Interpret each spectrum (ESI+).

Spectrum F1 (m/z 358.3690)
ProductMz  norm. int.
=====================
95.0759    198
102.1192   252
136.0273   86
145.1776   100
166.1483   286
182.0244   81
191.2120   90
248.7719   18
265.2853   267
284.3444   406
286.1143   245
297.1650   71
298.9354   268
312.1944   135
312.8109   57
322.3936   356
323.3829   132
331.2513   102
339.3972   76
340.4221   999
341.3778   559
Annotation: Best ion formula, uncertain: C22H48NO2+. A better scan would help confirm this. Some main peaks are unassigned, so the spectrum may be mixed. RT 1.2 min.

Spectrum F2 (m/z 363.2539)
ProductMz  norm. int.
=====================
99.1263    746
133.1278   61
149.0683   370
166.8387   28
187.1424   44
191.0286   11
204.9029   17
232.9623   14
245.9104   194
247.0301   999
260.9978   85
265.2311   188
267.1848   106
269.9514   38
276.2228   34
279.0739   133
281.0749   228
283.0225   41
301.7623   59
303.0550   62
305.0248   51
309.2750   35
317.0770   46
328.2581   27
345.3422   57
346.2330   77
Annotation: Best ion formula, uncertain: C22H35O4+. A better scan would help confirm this. Some main peaks are unassigned, so the spectrum may be mixed. RT 1.2 min.

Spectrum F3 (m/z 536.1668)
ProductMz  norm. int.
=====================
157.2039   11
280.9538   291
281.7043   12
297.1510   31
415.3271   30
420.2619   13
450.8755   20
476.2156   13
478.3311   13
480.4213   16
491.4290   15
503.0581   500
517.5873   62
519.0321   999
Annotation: Reads as siloxane background ion. A better scan would help confirm this. RT 1.6 min.

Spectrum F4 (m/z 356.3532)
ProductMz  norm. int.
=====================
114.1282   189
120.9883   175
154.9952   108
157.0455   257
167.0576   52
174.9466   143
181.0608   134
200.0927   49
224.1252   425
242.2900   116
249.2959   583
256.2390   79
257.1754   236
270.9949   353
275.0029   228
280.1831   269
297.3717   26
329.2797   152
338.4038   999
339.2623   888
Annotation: Best ion formula, uncertain: C22H46NO2+. Some main peaks are unassigned, so the spectrum may be mixed. RT 1.6 min.

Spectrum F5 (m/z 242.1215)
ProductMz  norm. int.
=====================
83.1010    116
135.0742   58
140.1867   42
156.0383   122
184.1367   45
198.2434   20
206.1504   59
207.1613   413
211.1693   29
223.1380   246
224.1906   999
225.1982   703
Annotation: Best ion formula, uncertain: C12H20NO2S+. A better scan would help confirm this. Some main peaks are unassigned, so the spectrum may be mixed. RT 1.6 min.

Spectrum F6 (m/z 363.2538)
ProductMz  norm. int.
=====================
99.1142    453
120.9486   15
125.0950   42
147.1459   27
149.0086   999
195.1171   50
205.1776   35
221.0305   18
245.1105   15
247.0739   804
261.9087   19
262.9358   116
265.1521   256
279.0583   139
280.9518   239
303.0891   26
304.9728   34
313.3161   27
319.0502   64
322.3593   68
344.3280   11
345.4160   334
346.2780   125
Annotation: Best ion formula, uncertain: C22H35O4+. Some main peaks are unassigned, so the spectrum may be mixed. RT 1.7 min.

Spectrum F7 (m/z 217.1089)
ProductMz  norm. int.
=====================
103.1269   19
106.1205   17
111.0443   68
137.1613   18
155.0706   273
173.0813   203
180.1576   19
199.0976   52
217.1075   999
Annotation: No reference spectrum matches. Formula: undetermined. Losses from the precursor: H2O to 199.0976. Low-mass fragments fit 173.0813 C8H13O4+, 155.0706 C8H11O3+, 111.0443 C6H7O2+. RT 1.7 min.

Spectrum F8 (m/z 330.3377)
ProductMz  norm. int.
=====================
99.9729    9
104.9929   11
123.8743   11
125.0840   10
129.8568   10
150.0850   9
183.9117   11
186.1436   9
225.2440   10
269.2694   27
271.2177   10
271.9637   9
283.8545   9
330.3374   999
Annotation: Best ion formula, uncertain: C20H44NO2+. A better scan would help confirm this. RT 1.9 min.

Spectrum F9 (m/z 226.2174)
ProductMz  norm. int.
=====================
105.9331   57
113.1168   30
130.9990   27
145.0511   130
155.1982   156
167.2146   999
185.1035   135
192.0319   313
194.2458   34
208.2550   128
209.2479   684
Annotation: Best ion formula, uncertain: C14H28NO+. A better scan would help confirm this. Some main peaks are unassigned, so the spectrum may be mixed. RT 1.9 min.

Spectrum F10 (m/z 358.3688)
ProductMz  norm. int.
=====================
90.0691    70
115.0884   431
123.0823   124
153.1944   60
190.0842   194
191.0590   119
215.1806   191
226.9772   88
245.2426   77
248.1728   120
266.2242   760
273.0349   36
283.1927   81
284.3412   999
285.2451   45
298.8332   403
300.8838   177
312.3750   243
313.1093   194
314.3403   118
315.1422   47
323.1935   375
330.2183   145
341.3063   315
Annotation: Best ion formula, uncertain: C22H48NO2+. Some main peaks are unassigned, so the spectrum may be mixed. RT 1.9 min.

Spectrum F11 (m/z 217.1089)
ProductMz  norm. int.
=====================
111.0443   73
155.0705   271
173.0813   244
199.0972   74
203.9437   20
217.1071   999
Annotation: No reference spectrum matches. Formula: undetermined. Losses from the precursor: H2O to 199.0972. Low-mass fragments fit 173.0813 C8H13O4+, 155.0705 C8H11O3+, 111.0443 C6H7O2+. RT 2.1 min.

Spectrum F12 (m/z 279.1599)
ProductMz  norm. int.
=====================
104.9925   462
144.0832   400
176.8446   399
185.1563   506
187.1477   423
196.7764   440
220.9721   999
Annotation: Best ion formula, uncertain: C16H23O4+. A better scan would help confirm this. RT 2.1 min.

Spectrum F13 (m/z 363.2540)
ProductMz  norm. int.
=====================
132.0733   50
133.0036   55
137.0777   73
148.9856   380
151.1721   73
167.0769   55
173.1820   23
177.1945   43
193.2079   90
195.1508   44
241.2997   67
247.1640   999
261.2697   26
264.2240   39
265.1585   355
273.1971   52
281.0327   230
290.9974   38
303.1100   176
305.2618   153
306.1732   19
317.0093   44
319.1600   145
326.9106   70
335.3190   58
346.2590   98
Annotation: Best ion formula, uncertain: C22H35O4+. A better scan would help confirm this. Some main peaks are unassigned, so the spectrum may be mixed. RT 2.1 min.

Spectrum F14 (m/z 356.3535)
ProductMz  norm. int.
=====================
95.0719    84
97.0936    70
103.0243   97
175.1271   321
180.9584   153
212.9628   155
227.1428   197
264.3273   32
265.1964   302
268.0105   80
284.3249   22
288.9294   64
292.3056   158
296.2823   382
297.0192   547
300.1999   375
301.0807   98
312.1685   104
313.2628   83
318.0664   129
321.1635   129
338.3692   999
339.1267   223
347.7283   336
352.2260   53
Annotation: Best ion formula, uncertain: C22H46NO2+. Some main peaks are unassigned, so the spectrum may be mixed. RT 2.2 min.

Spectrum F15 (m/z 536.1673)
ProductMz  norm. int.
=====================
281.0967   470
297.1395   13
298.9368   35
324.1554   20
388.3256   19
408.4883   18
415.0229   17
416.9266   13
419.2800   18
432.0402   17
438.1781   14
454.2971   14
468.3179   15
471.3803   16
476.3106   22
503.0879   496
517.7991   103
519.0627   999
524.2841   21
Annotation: Reads as siloxane background ion. A better scan would help confirm this. RT 2.2 min.

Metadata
Source: Homo sapiens
Mass spectrometer: LTQ Orbitrap Velos
Material: cells
Treatment: viral protein NSP4 plasmid
Time: 48 h
Strain: HEK293T
Title: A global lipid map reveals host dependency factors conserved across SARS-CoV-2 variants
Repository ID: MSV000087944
